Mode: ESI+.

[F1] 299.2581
M (4–15 %):
81.0693 [C6H9+], 97.1001 [C7H13+], 111.1163 [C8H15+], 125.1326 [C9H17+], 245.2254 [C18H29+ loss of 3 H2O], 253.2535, 263.2351, 281.2471 [C18H33O2+ loss of H2O]
S (15–50 %):
141.1271 [C9H17O+]
Vs (> 50 %):
299.2576 [precursor]
Ion C18H35O3+, likely [M+H]+ of C18H34O3; structure open. Class: Fatty Acyls. Retention time: 522 s.
Possible structures for C18H34O3 [M+H]+ (probability): 10-Oxooctadecanoic acid, CCCCCCCCC(=O)CCCCCCCCC(=O)O 0.26; FA 18:1+1O, CCCCCCCCC1OC1CCCCCCCC(=O)O 0.05; none of these 0.69

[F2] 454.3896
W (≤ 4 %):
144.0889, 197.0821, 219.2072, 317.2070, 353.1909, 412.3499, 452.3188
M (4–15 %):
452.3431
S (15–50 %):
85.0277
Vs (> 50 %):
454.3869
Composition C27H52NO4+; not identified further. A better scan would help confirm this. Retention time: 540 s.

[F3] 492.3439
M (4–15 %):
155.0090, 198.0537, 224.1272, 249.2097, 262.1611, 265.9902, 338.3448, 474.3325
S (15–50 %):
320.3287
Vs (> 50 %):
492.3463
Composition C25H51NO6P+; not identified further. A better scan would help confirm this. Retention time: 527 s.

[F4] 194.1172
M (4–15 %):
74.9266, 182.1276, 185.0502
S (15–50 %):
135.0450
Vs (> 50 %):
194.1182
Tentative composition C11H16NO2+. Retention time: 528 s.

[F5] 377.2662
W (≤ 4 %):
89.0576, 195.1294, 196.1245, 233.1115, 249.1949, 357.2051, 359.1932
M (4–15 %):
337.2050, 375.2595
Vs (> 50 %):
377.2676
Tentative composition C23H37O4+. A better scan would help confirm this. Retention time: 545 s.

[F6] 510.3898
W (≤ 4 %):
185.0796
M (4–15 %):
86.0952, 105.1087, 124.9985, 367.3206 [C23H43O3+], 508.3354, 508.3785
S (15–50 %):
104.1065 [C5H14NO+], 184.0735 [C5H15NO4P+]
Vs (> 50 %):
510.3902 [precursor]
Tentatively the lipid LPC O-18:0 (C26H56NO6P, [M+H]+). A better scan would help confirm this. Retention time: 517 s.

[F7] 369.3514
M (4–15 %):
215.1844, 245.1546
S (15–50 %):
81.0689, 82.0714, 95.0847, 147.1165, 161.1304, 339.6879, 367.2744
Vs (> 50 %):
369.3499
Composition C27H45+; not identified further. A better scan would help confirm this. Much of the strong signal is not assigned to this ion. Retention time: 527 s.

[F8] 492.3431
M (4–15 %):
189.1233, 321.3321, 338.3376, 339.3459, 355.2104, 474.3323 [C25H49NO5P+ loss of H2O], 476.2661, 489.3598
Vs (> 50 %):
320.3298 [C22H42N+], 492.3460 [precursor]
Tentatively the lipid LPE O-20:2 (C25H50NO6P, [M+H]+). A better scan would help confirm this. Retention time: 525 s.

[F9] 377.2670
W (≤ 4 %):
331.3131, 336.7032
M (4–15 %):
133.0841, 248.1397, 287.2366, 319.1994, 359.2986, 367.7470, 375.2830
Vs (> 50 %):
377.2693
Tentative composition C23H37O4+. A better scan would help confirm this. Retention time: 544 s.

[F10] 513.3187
W (≤ 4 %):
421.2731
M (4–15 %):
104.1089, 155.0103 [C3H8O5P+], 173.0216 [C3H10O6P+], 342.3096, 477.2960 [C24H46O7P+ loss of 2 H2O], 478.2950, 495.3042, 510.3844
Vs (> 50 %):
341.3044 [C21H41O3+]
Tentatively the lipid LPG 18:0 (C24H49O9P, [M+H]+). A better scan would help confirm this. Retention time: 533 s.

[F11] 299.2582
M (4–15 %):
81.0693 [C6H9+], 83.0852 [C6H11+], 97.1005 [C7H13+], 125.1321 [C9H17+], 245.2241, 253.2534, 263.2355 [C18H31O+ loss of 2 H2O]
S (15–50 %):
141.1273 [C9H17O+], 281.2466 [C18H33O2+ loss of H2O]
Vs (> 50 %):
299.2570 [precursor]
Ion C18H35O3+, likely [M+H]+ of C18H34O3; structure open. Retention time: 521 s.
Possible structures for C18H34O3 [M+H]+ (probability): 10-Oxooctadecanoic acid, CCCCCCCCC(=O)CCCCCCCCC(=O)O 0.26; FA 18:1+1O, CCCCCCCCC1OC1CCCCCCCC(=O)O 0.05; none of these 0.69

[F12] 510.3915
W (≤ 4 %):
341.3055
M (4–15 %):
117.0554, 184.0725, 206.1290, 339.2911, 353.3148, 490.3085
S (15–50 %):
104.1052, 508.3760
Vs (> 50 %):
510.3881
Ion C26H57NO6P+, likely [M+H]+ of C26H56NO6P; structure open. Retention time: 525 s.

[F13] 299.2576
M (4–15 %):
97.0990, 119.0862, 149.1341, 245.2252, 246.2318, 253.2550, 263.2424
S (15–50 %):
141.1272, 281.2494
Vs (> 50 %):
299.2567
Composition C18H35O3+; not identified further. A better scan would help confirm this. Retention time: 520 s.

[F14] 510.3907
W (≤ 4 %):
247.9577, 276.7705, 351.2125, 466.2917, 507.3622
M (4–15 %):
125.0003 [C2H6O4P+], 508.3719
S (15–50 %):
104.1063 [C5H14NO+], 184.0741
Vs (> 50 %):
510.3917 [precursor]
Tentatively the lipid LPC O-18:0 (C26H56NO6P, [M+H]+). A better scan would help confirm this. Retention time: 518 s.

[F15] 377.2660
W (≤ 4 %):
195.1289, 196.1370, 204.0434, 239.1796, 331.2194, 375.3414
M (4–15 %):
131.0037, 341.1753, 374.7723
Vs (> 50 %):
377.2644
Composition C21H38NaO4+; not identified further. Another ion of the same compound would help confirm this. Retention time: 547 s.

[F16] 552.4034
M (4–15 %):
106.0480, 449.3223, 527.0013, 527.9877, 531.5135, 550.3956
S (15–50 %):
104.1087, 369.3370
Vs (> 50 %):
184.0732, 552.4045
Tentatively the lipid LPC 20:0 (C28H58NO7P, [M+H]+). Retention time: 562 s.

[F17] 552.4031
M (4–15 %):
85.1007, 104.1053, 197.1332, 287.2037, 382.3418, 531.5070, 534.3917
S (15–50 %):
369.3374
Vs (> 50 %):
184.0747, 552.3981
Mass differences fit H2O to 534.3917. By mass alone: 85.1007 C6H13+. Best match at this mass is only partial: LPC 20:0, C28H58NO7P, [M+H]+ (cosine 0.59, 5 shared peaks). Retention time: 560 s.

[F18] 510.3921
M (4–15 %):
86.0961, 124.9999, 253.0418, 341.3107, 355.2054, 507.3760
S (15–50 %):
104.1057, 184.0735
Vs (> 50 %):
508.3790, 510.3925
Composition C26H57NO6P+; not identified further. Retention time: 526 s.

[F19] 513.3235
M (4–15 %):
98.9845, 155.0116, 247.0556, 341.2513 [C20H37O2S+], 477.2984, 510.3958, 511.3333, 511.4016
S (15–50 %):
342.3068
Vs (> 50 %):
341.3051 [C21H41O3+]
Ion C28H49O6S+, likely [M+H]+ of C28H48O6S; structure open. Retention time: 533 s.
Possible structures for C28H48O6S [M+H]+ (probability): CCCCCCCCCCCCCCCCCC(=O)OCC(O)COS(=O)(=O)c1ccc(C)cc1 0.14; none of these 0.86

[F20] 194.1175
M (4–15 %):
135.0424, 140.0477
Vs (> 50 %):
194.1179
Tentative composition C11H16NO2+. A better scan would help confirm this. Retention time: 526 s.

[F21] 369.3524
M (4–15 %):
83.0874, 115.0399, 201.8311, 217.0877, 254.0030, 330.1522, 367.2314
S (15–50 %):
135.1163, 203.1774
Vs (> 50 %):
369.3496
Tentative composition C27H45+. A better scan would help confirm this. Much of the strong signal is not assigned to this ion. Retention time: 529 s.

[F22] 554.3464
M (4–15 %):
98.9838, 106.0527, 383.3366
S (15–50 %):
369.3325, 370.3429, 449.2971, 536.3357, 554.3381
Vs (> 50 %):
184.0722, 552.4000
Tentative composition C26H53NO9P+. A better scan would help confirm this. Retention time: 558 s.

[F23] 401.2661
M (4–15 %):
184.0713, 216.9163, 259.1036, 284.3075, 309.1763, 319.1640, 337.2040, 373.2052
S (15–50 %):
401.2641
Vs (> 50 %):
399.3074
Tentative composition C23H38NaO4+. A better scan would help confirm this. Much of the strong signal is not assigned to this ion. Retention time: 545 s.

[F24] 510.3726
M (4–15 %):
161.1331 [C12H17+], 229.1925, 273.2730, 461.2180, 486.5491, 510.3738
S (15–50 %):
341.3077 [C24H39N+•], 369.3482, 370.3575
Vs (> 50 %):
142.0255 [C2H9NO4P+]
Tentative composition C29H53NO4P+. A better scan would help confirm this. Retention time: 548 s.
Possible structures (probability): CC(C)CCCC(C)C1CCC2C3CC=C4CC(OP(=O)(O)OCCN)CCC4(C)C3CCC12C as [M+H]+ 0.10; CC(C)CCCC(C)C1CCC2C3CC=C4CC(OP5(=O)OCCO5)CCC4(C)C3CCC12C as [M+NH4]+ 0.05; none of these 0.85

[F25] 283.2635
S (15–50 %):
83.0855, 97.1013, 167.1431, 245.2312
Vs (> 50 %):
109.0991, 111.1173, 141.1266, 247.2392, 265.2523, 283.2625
Composition C18H35O2+; not identified further. Retention time: 523 s.

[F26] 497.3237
M (4–15 %):
111.1192, 163.1100, 482.3461, 495.2540
S (15–50 %):
173.0205 [C3H10O6P+], 229.0509, 423.2788, 495.3650, 497.3203 [precursor]
Vs (> 50 %):
155.0111 [C3H8O5P+]
Tentatively the lipid LPG O-18:1 (C24H49O8P, [M+H]+). A better scan would help confirm this. Retention time: 557 s.

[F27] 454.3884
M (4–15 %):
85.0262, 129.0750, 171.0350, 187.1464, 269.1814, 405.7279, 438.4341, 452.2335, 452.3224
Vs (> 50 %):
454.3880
Composition C27H52NO4+; not identified further. A better scan would help confirm this. Retention time: 541 s.

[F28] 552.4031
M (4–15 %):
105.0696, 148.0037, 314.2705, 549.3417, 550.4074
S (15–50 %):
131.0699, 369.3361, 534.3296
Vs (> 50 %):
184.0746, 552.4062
By mass alone: 131.0699 C6H11O3+, 105.0696 C8H9+. Retention time: 564 s.

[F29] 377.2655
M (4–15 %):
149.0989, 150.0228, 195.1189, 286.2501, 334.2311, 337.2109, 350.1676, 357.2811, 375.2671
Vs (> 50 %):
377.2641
Composition C21H38NaO4+; not identified further. Another ion of the same compound would help confirm this. Retention time: 546 s.

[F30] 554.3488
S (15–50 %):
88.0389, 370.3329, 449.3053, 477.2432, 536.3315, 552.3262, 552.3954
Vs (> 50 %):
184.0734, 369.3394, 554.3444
By mass alone: 88.0389 C3H6NO2+. Retention time: 557 s.

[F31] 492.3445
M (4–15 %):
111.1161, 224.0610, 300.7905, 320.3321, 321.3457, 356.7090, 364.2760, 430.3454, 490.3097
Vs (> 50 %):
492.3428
Composition C25H51NO6P+; not identified further. A better scan would help confirm this. Retention time: 531 s.

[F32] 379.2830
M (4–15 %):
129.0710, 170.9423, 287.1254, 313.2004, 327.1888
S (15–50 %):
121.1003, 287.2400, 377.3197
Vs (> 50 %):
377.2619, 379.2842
Composition C23H39O4+; not identified further. A better scan would help confirm this. Much of the strong signal is not assigned to this ion. Retention time: 542 s.

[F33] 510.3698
W (≤ 4 %):
95.0867, 161.1315, 179.1844, 342.3127, 508.3724
M (4–15 %):
147.1171 [C11H15+], 341.3051, 370.3567
S (15–50 %):
369.3500 [C27H45+]
Vs (> 50 %):
142.0261 [C2H9NO4P+]
[M+H]+ of C29H52NO4P; probably CC(C)CCCC(C)C1CCC2C3CC=C4CC(OP(=O)(O)OCCN)CCC4(C)C3CCC12C or a near isomer. Class: Steroids and steroid derivatives. Retention time: 549 s.
Possible structures for C29H52NO4P [M+H]+ (probability): CC(C)CCCC(C)C1CCC2C3CC=C4CC(OP(=O)(O)OCCN)CCC4(C)C3CCC12C 0.35; none of these 0.65

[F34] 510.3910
W (≤ 4 %):
86.0950, 181.0259 [C5H10O5P+], 240.1015, 507.3182, 507.3684
M (4–15 %):
124.9998 [C2H6O4P+], 184.0735 [C5H15NO4P+]
S (15–50 %):
104.1061 [C5H14NO+], 508.3750
Vs (> 50 %):
510.3895 [precursor]
Composition C26H57NO6P+; not identified further. Class: Glycerophospholipids. Retention time: 519 s.

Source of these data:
Organism: Mus musculus
Mass spectrometer: maXis
Preparation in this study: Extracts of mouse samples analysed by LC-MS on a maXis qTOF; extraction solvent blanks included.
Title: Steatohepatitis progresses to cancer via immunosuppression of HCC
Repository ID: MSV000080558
